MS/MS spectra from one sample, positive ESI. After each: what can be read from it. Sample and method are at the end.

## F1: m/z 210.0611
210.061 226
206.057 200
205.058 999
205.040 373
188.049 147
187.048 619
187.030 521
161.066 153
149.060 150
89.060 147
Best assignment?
No confident formula. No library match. tR 1.0 min.

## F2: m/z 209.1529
193.134 999
153.091 689 C9H13O2+ loss of C4H8
151.112 857 C10H15O+ loss of C3H6O
133.101 822
131.086 512 C10H11+ loss of C3H10O2
119.086 636 C9H11+ loss of C4H10O2
109.065 484 C7H9O+
107.086 493 C8H11+
99.044 831 C5H7O2+
93.070 580 C7H9+
Identity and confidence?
Ion formula C13H21O2+; adduct and structure open. tR 2.2 min.

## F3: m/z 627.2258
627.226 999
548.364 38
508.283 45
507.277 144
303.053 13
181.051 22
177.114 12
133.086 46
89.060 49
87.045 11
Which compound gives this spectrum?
Low-mass fragments fit 89.060 C4H9O2+. Often a marker: 89.060 (polyethylene glycol unit); isomers are possible. No confident formula. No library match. tR 2.2 min.

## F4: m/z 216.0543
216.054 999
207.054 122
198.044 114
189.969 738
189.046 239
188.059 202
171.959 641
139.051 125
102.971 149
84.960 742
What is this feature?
Mass differences fit H2O to 198.044, CO to 188.059. No confident formula. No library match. tR 1.1 min.

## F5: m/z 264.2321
264.232 999 C17H30NO+ precursor
247.133 11
242.047 14
229.105 13
189.112 32
173.173 30
172.169 220 C10H22NO+ loss of C7H8
119.086 10
92.058 35
91.055 420 C7H7+
Identity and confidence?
Ion C17H30NO+, likely [M]+ of C17H30NO; structure open. tR 3.1 min.
Ranked candidates for C17H30NO [M]+: 14% C[N+](C)(CCCCCCCCO)Cc1ccccc1 (in silico); 86% something else

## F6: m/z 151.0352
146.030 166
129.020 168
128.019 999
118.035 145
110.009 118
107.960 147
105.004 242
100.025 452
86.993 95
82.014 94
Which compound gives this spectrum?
Probably not a sample metabolite as such: magnesium adduct ion, MgC5H7N2O2+. tR 1.1 min.

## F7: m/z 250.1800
250.180 999 C15H24NO2+ precursor
217.107 135
194.060 75
192.078 70
185.081 249
158.117 295 C8H16NO2+ loss of C7H8
153.054 143
143.070 75
125.060 63 C7H9O2+
91.055 561 C7H7+
Best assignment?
Ion C15H24NO2+, likely [M+H]+ of C15H23NO2; structure open. tR 1.9 min.

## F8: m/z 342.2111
297.154 496 C12H25O8+ loss of C2H7N
283.174 359 C12H27O7+ loss of C2H5NO
181.049 999 C9H9O4+
177.112 206 C8H17O4+
175.096 371 C8H15O4+
133.086 556
131.070 185 C6H11O3+
103.039 547 C4H7O3+
89.060 848 C4H9O2+
87.045 740 C4H7O2+
Identity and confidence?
Tentative composition C14H32NO8+. tR 1.5 min.

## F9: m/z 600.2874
520.332 168
504.311 139
503.306 502 C22H47O12+ loss of H3NO3S
221.142 67
181.050 103 C9H9O4+
177.114 205 C11H15NO+•
134.091 63
133.086 800
89.060 999 C4H9O2+
87.045 102
Annotation?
Tentative composition C22H50NO15S+. tR 2.2 min.

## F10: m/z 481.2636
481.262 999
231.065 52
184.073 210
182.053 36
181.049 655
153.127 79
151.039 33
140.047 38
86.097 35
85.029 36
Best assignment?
Low-mass fragments fit 86.097 C5H12N+, 85.029 C4H5O2+. No confident formula. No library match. tR 2.5 min.

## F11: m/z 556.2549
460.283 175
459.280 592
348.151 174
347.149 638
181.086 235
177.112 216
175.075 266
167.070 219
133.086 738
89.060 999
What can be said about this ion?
Low-mass fragments fit 89.060 C4H9O2+. Often a marker: 89.060 (polyethylene glycol unit); isomers are possible. No confident formula. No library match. tR 2.1 min.

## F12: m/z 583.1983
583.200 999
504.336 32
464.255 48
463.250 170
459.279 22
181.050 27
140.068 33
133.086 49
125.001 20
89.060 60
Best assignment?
Low-mass fragments fit 89.060 C4H9O2+. Often a marker: 89.060 (polyethylene glycol unit); isomers are possible. No confident formula. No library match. tR 2.1 min.

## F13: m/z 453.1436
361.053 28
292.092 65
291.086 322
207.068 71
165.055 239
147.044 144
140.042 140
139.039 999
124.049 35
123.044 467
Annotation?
Low-mass fragments fit 139.039 C7H7O3+, 123.044 C7H7O2+. No confident formula. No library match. tR 1.0 min.

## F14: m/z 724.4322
205.107 129 C9H17O5+
181.049 84 C9H9O4+
177.112 190 C8H17O4+
133.086 597
131.070 52 C6H11O3+
117.091 44 C6H13O2+
117.055 57 C5H9O3+
90.063 49
89.060 999 C4H9O2+
87.044 197 C4H7O2+
Which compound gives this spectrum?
Ion C31H66NO17+, likely [M+NH4]+ of C31H62O17; structure open. Likely class: Carboxylic acids and derivatives. tR 2.9 min.
Ranked candidates for C31H62O17 [M+NH4]+: 30% O=C(O)CCOCCOCCOCCOCCOCCOCCOCCOCCOCCOCCOCCOCCOCCOCCO; 19% COC(=O)COCCOCCOCCOCCOCCOCCOCCOCCOCCOCCOCCOCCOCCOCCO; 51% something else

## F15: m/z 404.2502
207.138 268 C13H19O2+
189.127 101 C13H17O+
175.096 89 C8H15O4+
133.086 113
131.070 150 C6H11O3+
123.117 440 C9H15+
113.060 103 C6H9O2+
89.060 174 C4H9O2+
87.045 999 C4H7O2+
85.029 257 C4H5O2+
Which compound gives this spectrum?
Tentative composition C16H38NO10+. Another ion of the same compound would help confirm this. tR 1.9 min.

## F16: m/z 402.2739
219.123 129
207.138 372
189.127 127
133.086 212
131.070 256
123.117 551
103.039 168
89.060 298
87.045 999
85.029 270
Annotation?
Low-mass fragments fit 131.070 C6H11O3+, 123.117 C9H15+, 103.039 C4H7O3+, 89.060 C4H9O2+, 87.045 C4H7O2+, 85.029 C4H5O2+. Often a marker: 89.060 (polyethylene glycol unit); isomers are possible. No confident formula. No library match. tR 1.9 min.

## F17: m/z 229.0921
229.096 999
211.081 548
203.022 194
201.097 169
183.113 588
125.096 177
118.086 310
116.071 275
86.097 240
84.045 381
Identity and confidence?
Mass differences fit H2O to 211.081, CO to 201.097. Low-mass fragments fit 118.086 C5H12NO2+, 116.071 C5H10NO2+, 84.045 C4H6NO+. Often a marker: 84.045 (glutamate or glutamine fragment); isomers are possible. No confident formula. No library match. tR 1.0 min.

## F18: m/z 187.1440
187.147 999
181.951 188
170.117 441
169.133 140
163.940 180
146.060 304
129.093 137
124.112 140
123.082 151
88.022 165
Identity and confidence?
Mass differences fit NH3 to 170.117, H2O to 169.133. Low-mass fragments fit 124.112 C8H14N+. No confident formula. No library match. tR 1.4 min.

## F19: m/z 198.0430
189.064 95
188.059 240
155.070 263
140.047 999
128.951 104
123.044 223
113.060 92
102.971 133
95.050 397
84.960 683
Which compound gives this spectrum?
Low-mass fragments fit 123.044 C7H7O2+, 95.050 C6H7O+. No confident formula. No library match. tR 1.0 min.

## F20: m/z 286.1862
259.084 25
241.074 31
237.133 93 C10H21O6+ loss of CH7NO
220.125 36
219.122 259 C10H19O5+ loss of CH9NO2
185.049 21
131.070 191 C6H11O3+
89.060 26
88.048 52
87.045 999 C4H7O2+
Best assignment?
Ion C11H28NO7+, likely [M+NH4]+ of C11H24O7; structure open. tR 1.4 min.
Ranked candidates for C11H24O7 [M+NH4]+: 15% COC(O)COCCOCCOCCOCCO; 85% something else

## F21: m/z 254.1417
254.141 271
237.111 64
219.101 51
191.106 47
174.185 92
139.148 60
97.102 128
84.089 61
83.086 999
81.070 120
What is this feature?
Low-mass fragments fit 174.185 C10H24NO+, 139.148 C10H19+, 97.102 C7H13+, 83.086 C6H11+, 81.070 C6H9+. Candidate ion formulas, none certain: C13H21ClN3+ 0.40; C10H24NO4S+ 0.36. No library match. tR 2.0 min.

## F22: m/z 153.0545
153.055 298 C8H9O3+ precursor
139.039 265 C7H7O3+ loss of CH2
135.080 253
125.060 488 C7H9O2+ loss of CO
113.964 341
111.044 206 C6H7O2+ loss of C2H2O
107.086 310
95.050 999 C6H7O+ loss of C2H2O2
93.070 313
79.055 170 C6H7+ loss of C2H2O3
Identity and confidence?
Ion C8H9O3+, likely [M+H]+ of C8H8O3; structure open. tR 1.9 min.

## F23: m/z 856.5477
856.547 97 C38H82NO19+ precursor
221.139 34
177.114 171 C11H15NO+•
175.096 48 C8H15O4+
134.089 46
133.086 665
131.070 71 C6H11O3+
90.063 52
89.060 999 C4H9O2+
87.045 260 C4H7O2+
Best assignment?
Tentative composition C38H82NO19+. tR 2.8 min.
Ranked candidates for C38H78O19 [M+NH4]+: 8% CCC(CO)(COCCOCCOCCOCCOCCOCCOCCOCCO)COCCOCCOCCOCCOCCOCCOCCOCCO (in silico); 4% OCCOCCOCCOCCOCCOCCOCCOCCOCCCCOCCOCCOCCOCCOCCOCCOCCOCCOCCO; 88% something else

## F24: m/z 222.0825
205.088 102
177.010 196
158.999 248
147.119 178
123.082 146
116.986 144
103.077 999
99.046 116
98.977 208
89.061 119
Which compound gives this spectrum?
No confident formula. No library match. tR 2.0 min.

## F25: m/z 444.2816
444.280 99 C19H42NO10+ precursor
429.269 113
371.227 121 C16H35O9+ loss of C3H7NO
177.112 255 C8H17O4+
145.086 57 C7H13O3+
145.049 75 C6H9O4+
133.086 813
101.060 95 C5H9O2+
89.060 999 C4H9O2+
87.044 111 C4H7O2+
Best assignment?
Ion C19H42NO10+, likely [M+NH4]+ of C19H38O10; structure open. tR 2.3 min.
Ranked candidates for C19H38O10 [M+NH4]+: 7% CCOC(=O)CCOCCOCCOCCOCCOCCOCCOCCO; 4% OCCOCCOCCOCCOCCOCCOCCOCCOCC1CO1; 89% something else

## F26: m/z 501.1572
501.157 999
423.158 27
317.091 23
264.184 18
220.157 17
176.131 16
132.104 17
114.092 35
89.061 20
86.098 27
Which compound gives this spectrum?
Low-mass fragments fit 114.092 C6H12NO+. No confident formula. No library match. tR 1.9 min.

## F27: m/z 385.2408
254.150 510
177.112 127 C8H17O4+
151.039 107 C8H7O3+
147.101 178 C7H15O3+
133.086 598
131.070 112 C6H11O3+
103.076 710 C5H11O2+
103.039 100 C4H7O3+
89.060 999 C4H9O2+
87.045 389 C4H7O2+
What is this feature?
Tentatively COCCOCCOCCOCCOCCOCCOCCOCCO (C17H36O9, [M+H]+). Likely class: Organooxygen compounds. This scan alone may not settle the call. tR 2.3 min.
Ranked candidates for C17H36O9 [M+H]+: 56% COCCOCCOCCOCCOCCOCCOCCOCCO; 44% something else

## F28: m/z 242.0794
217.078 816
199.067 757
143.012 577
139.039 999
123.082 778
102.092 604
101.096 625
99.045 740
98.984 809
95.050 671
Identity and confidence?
Low-mass fragments fit 139.039 C7H7O3+, 102.092 C5H12NO+, 101.096 C6H13O+, 99.045 C5H7O2+. No confident formula. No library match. tR 1.6 min.

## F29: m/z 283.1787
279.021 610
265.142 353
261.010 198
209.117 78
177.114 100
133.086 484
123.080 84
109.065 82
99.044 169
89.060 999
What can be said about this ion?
Low-mass fragments fit 123.080 C8H11O+, 109.065 C7H9O+, 89.060 C4H9O2+. Often a marker: 89.060 (polyethylene glycol unit); isomers are possible. No confident formula. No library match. tR 2.0 min.

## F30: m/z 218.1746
218.175 193 C11H24NO3+ precursor
194.943 80
189.969 313
183.101 284
171.958 272
146.117 554 C7H16NO2+ loss of C4H8O
101.116 74
100.112 999 C6H14N+
99.044 68 C5H7O2+
87.044 93 C4H7O2+
Identity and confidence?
Tentative composition C11H24NO3+. This spectrum alone may not be enough to confirm it. tR 1.4 min.

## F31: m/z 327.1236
309.111 206 C19H17O4+ loss of H2O
304.134 150
291.101 129 C19H15O3+ loss of 2 H2O
263.106 146 C18H15O2+ loss of CH2O2 + H2O
226.094 126
225.091 588 C15H13O2+
212.079 181
211.075 999 C14H11O2+
175.039 271 C10H7O3+
89.060 214
Best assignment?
Ion C19H19O5+, likely [M+H]+ of C19H18O5; structure open. tR 2.4 min.
Ranked candidates for C19H18O5 [M+H]+: 11% O=C1CCc2ccc(O)c(c2)-c2cc(ccc2O)CCC(=O)C1O; 89% something else

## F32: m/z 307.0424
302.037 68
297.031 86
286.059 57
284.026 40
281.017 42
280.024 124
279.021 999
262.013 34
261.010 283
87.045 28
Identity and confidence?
Likely metal adduct ion. tR 1.9 min.

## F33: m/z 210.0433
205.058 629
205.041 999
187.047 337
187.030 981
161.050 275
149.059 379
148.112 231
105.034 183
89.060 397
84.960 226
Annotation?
Low-mass fragments fit 89.060 C4H9O2+. Often a marker: 89.060 (polyethylene glycol unit); isomers are possible. No confident formula. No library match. tR 1.0 min.

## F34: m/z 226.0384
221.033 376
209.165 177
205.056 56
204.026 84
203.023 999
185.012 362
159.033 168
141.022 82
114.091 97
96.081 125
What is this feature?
No confident formula. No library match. tR 1.0 min.

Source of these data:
Source given for the study: environmental samples
Mass spectrometer: Q Exactive
Run details: extract: 50% ethanol swab; setting: roommates apartment; material: surface swab
Data set: MS Human Habitat Group 4
MassIVE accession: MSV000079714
